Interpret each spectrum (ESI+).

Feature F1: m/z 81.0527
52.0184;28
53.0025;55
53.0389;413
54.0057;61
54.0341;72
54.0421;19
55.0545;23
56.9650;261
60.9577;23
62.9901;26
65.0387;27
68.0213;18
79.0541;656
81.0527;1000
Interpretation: No confident formula. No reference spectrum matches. tR 7.4 min.

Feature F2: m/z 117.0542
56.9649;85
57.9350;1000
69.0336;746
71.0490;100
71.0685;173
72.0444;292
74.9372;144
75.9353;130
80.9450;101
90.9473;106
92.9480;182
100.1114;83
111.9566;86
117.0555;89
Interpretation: Likely formula C5H8O3 ([M+H]+, ion C5H9O3+). tR 7.4 min.

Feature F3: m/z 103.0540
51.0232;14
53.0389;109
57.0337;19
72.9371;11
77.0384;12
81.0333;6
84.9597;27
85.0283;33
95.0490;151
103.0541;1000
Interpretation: Composition C8H7+; not identified further. May be an in-source fragment. tR 7.4 min.

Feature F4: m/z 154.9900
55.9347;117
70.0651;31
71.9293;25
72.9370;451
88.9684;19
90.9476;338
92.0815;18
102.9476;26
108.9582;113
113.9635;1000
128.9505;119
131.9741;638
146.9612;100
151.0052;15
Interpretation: Reads as inorganic or metal-containing ion. tR 7.4 min.

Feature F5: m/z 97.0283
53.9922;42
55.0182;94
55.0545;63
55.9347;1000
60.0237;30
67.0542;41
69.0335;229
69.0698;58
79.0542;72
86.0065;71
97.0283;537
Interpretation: Tentative composition C5H5O2+. tR 7.4 min.

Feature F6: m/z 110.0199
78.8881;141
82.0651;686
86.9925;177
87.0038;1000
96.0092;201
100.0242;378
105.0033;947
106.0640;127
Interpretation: Reads as magnesium adduct ion (MgC2H4N3O+). This scan alone may not settle the call. tR 7.4 min.

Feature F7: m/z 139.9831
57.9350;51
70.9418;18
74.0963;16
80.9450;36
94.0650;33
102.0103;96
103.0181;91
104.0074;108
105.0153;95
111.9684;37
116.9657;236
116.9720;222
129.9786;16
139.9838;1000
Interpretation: Losses from the precursor: HCl to 104.0074. No confident formula. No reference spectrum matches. tR 7.4 min.

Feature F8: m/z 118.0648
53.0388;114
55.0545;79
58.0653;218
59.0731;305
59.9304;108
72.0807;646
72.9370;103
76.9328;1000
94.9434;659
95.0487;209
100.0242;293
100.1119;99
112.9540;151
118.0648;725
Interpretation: Composition C8H8N+; not identified further. tR 7.4 min.

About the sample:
Species: Homo sapiens
Method: LC-MS/MS positive, data-dependent MS2 setting IE2
Material: serum (reference material SRM 971)
Project: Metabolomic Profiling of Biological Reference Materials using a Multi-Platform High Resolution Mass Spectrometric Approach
